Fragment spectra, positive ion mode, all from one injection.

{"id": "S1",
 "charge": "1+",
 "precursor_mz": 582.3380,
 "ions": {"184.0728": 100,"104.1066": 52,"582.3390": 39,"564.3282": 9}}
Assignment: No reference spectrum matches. Ranked ion formulas (unconfirmed): C27H53NO10P+ (100% of fragment height); C32H49NNaO7+ (100% of fragment height). Small ions: 104.1066 C5H14NO+. RT 3.0 min.

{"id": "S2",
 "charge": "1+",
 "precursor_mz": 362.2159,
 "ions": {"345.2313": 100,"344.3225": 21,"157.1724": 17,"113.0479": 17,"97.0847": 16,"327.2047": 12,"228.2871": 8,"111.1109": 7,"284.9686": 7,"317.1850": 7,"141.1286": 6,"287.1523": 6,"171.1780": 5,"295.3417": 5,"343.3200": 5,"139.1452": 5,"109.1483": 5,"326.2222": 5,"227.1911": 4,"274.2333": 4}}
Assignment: Composition C17H32NO7+; not identified further. This scan alone may not settle the call. Some main peaks are unassigned, so the spectrum may be mixed. RT 3.0 min.

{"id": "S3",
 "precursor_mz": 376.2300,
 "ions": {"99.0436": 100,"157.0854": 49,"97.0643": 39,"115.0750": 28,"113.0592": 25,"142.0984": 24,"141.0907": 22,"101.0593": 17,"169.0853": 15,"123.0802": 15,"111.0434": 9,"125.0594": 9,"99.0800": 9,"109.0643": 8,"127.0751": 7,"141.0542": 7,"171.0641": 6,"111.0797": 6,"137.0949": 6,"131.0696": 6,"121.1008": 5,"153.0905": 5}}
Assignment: Tentative composition C18H34NO7+. This scan alone may not settle the call. Confidence 0.74. RT 3.1 min.

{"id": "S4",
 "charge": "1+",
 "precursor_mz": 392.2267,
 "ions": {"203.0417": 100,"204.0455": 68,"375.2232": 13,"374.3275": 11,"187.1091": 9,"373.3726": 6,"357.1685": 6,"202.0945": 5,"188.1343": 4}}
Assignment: Tentative composition C19H30N5O4+. This scan alone may not settle the call. RT 3.1 min.

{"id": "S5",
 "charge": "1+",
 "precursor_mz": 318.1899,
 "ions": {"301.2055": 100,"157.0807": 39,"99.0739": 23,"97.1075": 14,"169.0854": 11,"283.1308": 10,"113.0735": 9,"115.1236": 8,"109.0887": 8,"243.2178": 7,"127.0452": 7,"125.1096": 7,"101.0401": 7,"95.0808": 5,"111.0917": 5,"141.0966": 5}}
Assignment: Composition C15H28NO6+; not identified further. This scan alone may not settle the call. Some main peaks are unassigned, so the spectrum may be mixed. RT 3.1 min.

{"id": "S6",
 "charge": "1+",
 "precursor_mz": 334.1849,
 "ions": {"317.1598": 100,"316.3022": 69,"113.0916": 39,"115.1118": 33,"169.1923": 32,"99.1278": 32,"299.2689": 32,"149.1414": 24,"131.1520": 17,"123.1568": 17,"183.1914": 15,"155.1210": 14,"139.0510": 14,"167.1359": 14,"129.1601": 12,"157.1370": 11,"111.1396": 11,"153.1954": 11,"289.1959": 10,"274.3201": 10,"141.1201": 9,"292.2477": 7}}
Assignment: Composition C15H28NO7+; not identified further. This scan alone may not settle the call. Some main peaks are unassigned, so the spectrum may be mixed. RT 3.0 min.

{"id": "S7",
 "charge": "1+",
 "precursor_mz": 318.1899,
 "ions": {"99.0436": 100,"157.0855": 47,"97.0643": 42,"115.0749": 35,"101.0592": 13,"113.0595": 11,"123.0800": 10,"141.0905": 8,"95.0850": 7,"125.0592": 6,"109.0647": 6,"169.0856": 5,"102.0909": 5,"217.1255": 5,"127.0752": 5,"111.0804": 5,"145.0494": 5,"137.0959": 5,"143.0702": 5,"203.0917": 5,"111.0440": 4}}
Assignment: C15H28NO6+; most likely C15H24O6 as [M+NH4]+. No structure assigned. Confidence 0.87. RT 3.1 min.
Structure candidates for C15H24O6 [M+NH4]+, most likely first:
  CC=COC1C(C2COC(C)(C)O2)OC2OC(C)(C)OC21 11%
  something else 89%

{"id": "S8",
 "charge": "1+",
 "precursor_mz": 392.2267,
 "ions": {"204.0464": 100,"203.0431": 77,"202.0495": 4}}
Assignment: Tentative composition C19H30N5O4+. This scan alone may not settle the call. RT 3.1 min.

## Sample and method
Organism or sample type: Homo sapiens
MS platform: LTQ Velos ETD
Material: blood plasma
Method: LC-MS/MS lipidomics, positive mode
Title: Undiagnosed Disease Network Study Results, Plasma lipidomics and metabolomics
